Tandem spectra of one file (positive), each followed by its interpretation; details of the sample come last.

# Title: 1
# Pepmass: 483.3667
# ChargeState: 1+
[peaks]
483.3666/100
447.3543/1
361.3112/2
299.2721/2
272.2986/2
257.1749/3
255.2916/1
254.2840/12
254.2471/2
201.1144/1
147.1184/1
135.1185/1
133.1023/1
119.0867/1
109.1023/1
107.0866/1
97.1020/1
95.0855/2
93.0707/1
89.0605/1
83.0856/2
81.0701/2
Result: Ion formula probably C26H52NaO6+. This ion alone may not settle the call. Retention time: 492 s.

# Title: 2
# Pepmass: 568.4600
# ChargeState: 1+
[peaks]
568.4581/58 <C33H62NO6+ (precursor)>
394.3672/4
369.3558/27
368.3524/100 <C23H46NO2+>
312.2967/20
312.2528/7 <C18H34NO3+>
311.2937/54 <C20H39O2+>
300.2889/5 <C18H38NO2+>
298.2740/4 <C18H36NO2+>
280.2629/12 <C18H34NO+>
263.2348/4
262.2526/4
124.1201/4
123.1168/37
119.0856/6 <C9H11+>
109.1011/6 <C8H13+>
102.0913/32 <C5H12NO+>
95.0855/12 <C7H11+>
89.0597/4
84.0809/6 <C5H10N+>
83.0856/4
81.0700/18 <C6H9+>
Result: Likely formula C33H61NO6 ([M+H]+, ion C33H62NO6+). Retention time: 489 s.
Ranked candidates for C33H61NO6 [M+H]+: CCCCCCCCCCCCCCCCCC(=O)OCCN1C(C)(C)CC(OC(=O)CCC(=O)O)CC1(C)C (in silico), p=0.22; not listed, p=0.78

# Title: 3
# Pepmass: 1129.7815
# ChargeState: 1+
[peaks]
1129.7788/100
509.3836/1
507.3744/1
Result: Likely formula C56H114O20 ([M+Na]+, ion C56H114NaO20+). This ion alone may not settle the call. Retention time: 498 s.

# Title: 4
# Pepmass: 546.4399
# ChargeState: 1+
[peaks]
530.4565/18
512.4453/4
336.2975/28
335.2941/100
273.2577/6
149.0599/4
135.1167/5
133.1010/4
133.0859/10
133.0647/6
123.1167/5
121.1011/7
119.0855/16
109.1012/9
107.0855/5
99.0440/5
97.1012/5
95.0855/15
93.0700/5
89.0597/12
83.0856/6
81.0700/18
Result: Low-mass fragments fit 133.0859 C6H13O3+, 119.0855 C9H11+, 109.1012 C8H13+, 107.0855 C8H11+, 95.0855 C7H11+, 93.0700 C7H9+, 89.0597 C4H9O2+, 83.0856 C6H11+, 81.0700 C6H9+. Retention time: 480 s.

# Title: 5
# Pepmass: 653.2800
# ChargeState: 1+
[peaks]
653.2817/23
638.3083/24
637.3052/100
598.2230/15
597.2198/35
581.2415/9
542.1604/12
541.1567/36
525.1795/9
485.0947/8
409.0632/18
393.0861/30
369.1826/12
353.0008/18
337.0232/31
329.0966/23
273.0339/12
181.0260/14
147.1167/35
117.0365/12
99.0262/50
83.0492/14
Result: Low-mass fragments fit 147.1167 C11H15+, 83.0492 C5H7O+. Retention time: 480 s.

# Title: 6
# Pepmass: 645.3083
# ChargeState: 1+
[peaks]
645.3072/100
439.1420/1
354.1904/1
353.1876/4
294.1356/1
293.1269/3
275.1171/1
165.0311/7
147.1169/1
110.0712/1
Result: Low-mass fragments fit 147.1169 C11H15+, 110.0712 C5H8N3+. Retention time: 498 s.

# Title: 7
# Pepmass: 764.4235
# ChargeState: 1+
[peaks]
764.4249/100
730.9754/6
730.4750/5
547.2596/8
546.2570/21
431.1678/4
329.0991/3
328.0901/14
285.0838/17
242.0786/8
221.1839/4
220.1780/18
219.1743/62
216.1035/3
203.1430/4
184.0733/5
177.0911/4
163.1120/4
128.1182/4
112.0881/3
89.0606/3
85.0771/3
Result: Low-mass fragments fit 163.1120 C11H15O+, 128.1182 C6H14N3+. Retention time: 483 s.

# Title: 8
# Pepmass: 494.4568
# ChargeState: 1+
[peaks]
476.4449/14 <C31H58NO2+ (loss of H2O)>
447.3455/7
298.2733/9 <C18H36NO2+ (loss of C13H24O)>
284.2579/27 <C17H34NO2+>
283.2626/9 <C18H35O2+>
281.2663/9
280.2628/43 <C18H34NO+>
270.2423/8 <C16H32NO2+>
267.2509/21
266.2475/100 <C17H32NO+>
262.2525/8 <C18H32N+>
252.2320/14 <C16H30NO+>
249.2202/17 <C17H29O+>
248.2372/19 <C17H30N+>
228.2321/11 <C14H30NO+>
123.1168/7
109.1012/15 <C8H13+>
97.1012/8 <C7H13+>
95.0855/25 <C7H11+>
85.1013/8 <C6H13+>
83.0856/8 <C6H11+>
81.0700/18 <C6H9+>
Result: Likely formula C31H61NO4 ([M+H-H2O]+, ion C31H60NO3+). Retention time: 496 s.

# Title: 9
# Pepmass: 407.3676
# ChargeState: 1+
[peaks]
407.3675/63 <C30H47+ (precursor)>
257.2261/25 <C19H29+ (loss of C11H18)>
204.0876/25
201.1634/23 <C15H21+>
187.1479/40 <C14H19+>
173.1324/17 <C13H17+>
172.1153/100
161.1326/22 <C12H17+>
159.1169/22 <C12H15+>
149.1326/30 <C11H17+>
147.1167/24 <C11H15+>
145.1012/31 <C11H13+>
135.1168/24
123.1167/27
121.1011/32
119.0855/21 <C9H11+>
116.0528/79
109.1012/62 <C8H13+>
107.0855/30 <C8H11+>
95.0855/54 <C7H11+>
93.0699/22 <C7H9+>
81.0700/47 <C6H9+>
Result: Ion formula C30H47+; adduct and structure open. Retention time: 496 s.

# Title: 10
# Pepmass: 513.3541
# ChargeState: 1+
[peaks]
339.2297/22 <C21H32NaO2+ (loss of C9H18O3)>
300.2887/9
298.2223/20
297.2182/79 <C19H30NaO+>
295.2389/10
280.2630/11
271.2032/23 <C17H28NaO+>
267.2506/9
267.1559/18 <C13H24NaO4+>
266.2470/24
258.2057/11
249.1501/9
235.1305/14 <C12H20NaO3+>
211.0974/10 <C11H15O4+>
167.0678/20 <C7H12NaO3+>
153.0521/8 <C6H10NaO3+>
123.0416/100 <C5H8NaO2+>
121.1013/9
109.1011/15 <C8H13+>
101.0596/10 <C5H9O2+>
95.0855/22 <C7H11+>
81.0700/20 <C6H9+>
Result: Ion formula probably C30H50NaO5+. Retention time: 496 s.

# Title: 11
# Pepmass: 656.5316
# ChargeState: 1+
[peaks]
640.3181/3
639.5032/5 <C34H71O10+ (loss of NH3)>
639.3130/10
447.3467/5
415.2543/3
357.3353/3
313.3096/5 <C20H41O2+>
221.1386/3
177.1121/17
134.0892/4
133.0859/55
131.0703/2
117.0910/7 <C6H13O2+>
117.0366/3
111.1168/4 <C8H15+>
107.0703/2
97.1012/7 <C7H13+>
90.0631/5
89.0598/100
87.0441/7 <C4H7O2+>
85.1013/18 <C6H13+>
83.0857/5 <C6H11+>
Result: Tentatively CCCCCCCCCCCCCCCCOCCOCCOCCOCCOCCOCCOCCOCCOCCO or a related isomer (C34H70O10, [M+NH4]+). Likely class: Organooxygen compounds. Retention time: 478 s.
Ranked candidates for C34H70O10 [M+NH4]+: CCCCCCCCCCCCCCCCOCCOCCOCCOCCOCCOCCOCCOCCOCCO, p=0.66; not listed, p=0.34

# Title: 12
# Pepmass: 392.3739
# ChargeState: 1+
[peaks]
376.3513/5
375.3470/16 <C22H47O4+ (loss of NH3)>
353.3029/4
269.2474/2
172.1153/6
152.0997/5
151.0965/75 <C6H15O4+>
150.0267/5
149.0234/15
134.0892/2
133.0859/29
116.0528/5
111.1168/2
107.0702/7 <C4H11O3+>
97.1012/6 <C7H13+>
95.0857/2
90.0630/5
89.0598/100
85.1013/17 <C6H13+>
83.0856/4
Result: [M+NH4]+ of C22H46O4; probably 2-[2-(2-hexadecoxyethoxy)ethoxy]ethanol, CCCCCCCCCCCCCCCCOCCOCCOCCO or a near isomer. Likely class: Organooxygen compounds. Retention time: 487 s.
Ranked candidates for C22H46O4 [M+NH4]+: 2-[2-(2-hexadecoxyethoxy)ethoxy]ethanol, CCCCCCCCCCCCCCCCOCCOCCOCCO, p=0.70; not listed, p=0.30

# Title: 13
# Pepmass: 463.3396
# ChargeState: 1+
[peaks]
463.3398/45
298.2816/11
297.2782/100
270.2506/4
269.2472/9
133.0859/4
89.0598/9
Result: Ion formula probably C31H44NO2+. What was isolated is the M+1 isotope of that ion. Retention time: 483 s.

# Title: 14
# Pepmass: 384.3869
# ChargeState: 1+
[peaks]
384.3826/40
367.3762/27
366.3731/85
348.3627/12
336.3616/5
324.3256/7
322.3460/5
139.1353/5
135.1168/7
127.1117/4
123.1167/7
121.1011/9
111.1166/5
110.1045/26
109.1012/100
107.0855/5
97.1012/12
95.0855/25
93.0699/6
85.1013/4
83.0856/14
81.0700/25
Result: Low-mass fragments fit 111.1166 C8H15+, 109.1012 C8H13+, 97.1012 C7H13+, 95.0855 C7H11+, 93.0699 C7H9+, 83.0856 C6H11+, 81.0700 C6H9+. Retention time: 477 s.

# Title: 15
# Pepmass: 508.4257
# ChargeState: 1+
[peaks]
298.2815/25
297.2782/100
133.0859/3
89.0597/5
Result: Formula candidates: C33H54N3O+ (score 0.09, explains 59%). Retention time: 481 s.

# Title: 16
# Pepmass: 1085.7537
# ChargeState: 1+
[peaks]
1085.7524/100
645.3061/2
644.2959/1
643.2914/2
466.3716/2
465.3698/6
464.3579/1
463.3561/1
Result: Likely formula C54H110O19 ([M+Na]+, ion C54H110NaO19+). Likely class: Organooxygen compounds. This ion alone may not settle the call. Retention time: 498 s.

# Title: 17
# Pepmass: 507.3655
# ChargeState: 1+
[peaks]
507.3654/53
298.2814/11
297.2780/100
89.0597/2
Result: Formula candidates: C30H51O6+ (score 0.17, explains 82%); C25H51N2O8+ (score 0.11, explains 82%); C28H52NaO6+ (score 0.10, explains 82%). Retention time: 479 s.

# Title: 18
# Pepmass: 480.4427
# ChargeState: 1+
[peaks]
462.4302/8 <C30H56NO2+ (loss of H2O)>
299.2775/6
298.2733/21 <C18H36NO2+ (loss of C12H22O)>
281.2666/21
280.2630/100 <C18H34NO+>
270.2420/7 <C16H32NO2+>
266.2477/14 <C17H32NO+>
263.2346/14
262.2525/23 <C18H32N+>
252.2319/23 <C16H30NO+>
234.2218/6 <C16H28N+>
200.2009/11 <C12H26NO+>
174.1489/16 <C9H20NO2+>
123.1169/5
109.1011/13 <C8H13+>
109.0648/7 <C7H9O+>
97.1012/7 <C7H13+>
95.0855/23 <C7H11+>
85.1012/8 <C6H13+>
85.0286/11 <C4H5O2+>
83.0856/9 <C6H11+>
81.0700/13 <C6H9+>
Result: Ion formula C30H58NO3+; adduct and structure open. Retention time: 478 s.
Ranked candidates for C30H57NO3 [M+H]+: CCCCCCCCCCCCCC=CC(=O)C(CO)NC(=O)CCCCCCCCCCC (in silico), p=0.10; not listed, p=0.90

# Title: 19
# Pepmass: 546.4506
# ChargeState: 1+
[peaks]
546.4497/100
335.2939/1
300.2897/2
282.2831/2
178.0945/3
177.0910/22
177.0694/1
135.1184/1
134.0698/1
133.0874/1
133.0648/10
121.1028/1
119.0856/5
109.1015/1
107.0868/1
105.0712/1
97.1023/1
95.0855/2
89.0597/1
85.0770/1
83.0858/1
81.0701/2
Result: Formula candidates: C34H60NO4+ (score 0.59, explains 67%). Assuming C34H60NO4+: peaks explained: 335.2939 C22H39O2+, 300.2897 C18H38NO2+, 177.0910 C11H13O2+, 133.0648 C9H9O+, 119.0856 C9H11+, 109.1015 C8H13+, 95.0855 C7H11+, 83.0858 C6H11+, 81.0701 C6H9+. Retention time: 491 s.

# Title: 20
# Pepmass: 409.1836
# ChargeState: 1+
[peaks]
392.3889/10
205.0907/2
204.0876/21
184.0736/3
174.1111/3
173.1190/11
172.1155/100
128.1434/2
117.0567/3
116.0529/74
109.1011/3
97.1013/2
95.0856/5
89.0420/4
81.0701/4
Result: Ion formula probably C19H30NaO8+. This spectrum alone may not be enough to confirm it. Much of the strong signal is not assigned to this ion. Retention time: 492 s.

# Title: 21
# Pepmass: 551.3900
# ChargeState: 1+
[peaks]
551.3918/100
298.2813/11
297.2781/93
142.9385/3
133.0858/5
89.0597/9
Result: Formula candidates: C27H55N2O9+ (score 0.24, explains 83%). Low-mass fragments fit 89.0597 C4H9O2+. Retention time: 479 s.

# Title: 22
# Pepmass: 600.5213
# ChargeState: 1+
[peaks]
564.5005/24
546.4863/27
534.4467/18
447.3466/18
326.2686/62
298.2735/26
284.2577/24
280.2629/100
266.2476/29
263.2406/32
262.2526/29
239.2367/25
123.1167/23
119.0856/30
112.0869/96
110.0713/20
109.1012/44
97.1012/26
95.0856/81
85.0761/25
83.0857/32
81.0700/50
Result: Precursor loses 2 H2O to 564.5005. Low-mass fragments fit 119.0856 C9H11+, 112.0869 C5H10N3+, 110.0713 C5H8N3+, 109.1012 C8H13+, 97.1012 C7H13+, 95.0856 C7H11+, 85.0761 C4H9N2+, 83.0857 C6H11+, 81.0700 C6H9+. Commonly read as 110.0713 (histidine immonium), though other structures fit. Retention time: 490 s.

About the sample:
Listed for the study as a whole: Homo sapiens, Propionibacterium acnes
MS platform: Q Exactive
Preparation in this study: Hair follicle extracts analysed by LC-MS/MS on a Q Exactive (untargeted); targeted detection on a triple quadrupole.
Title: hair follicles propimycin detection
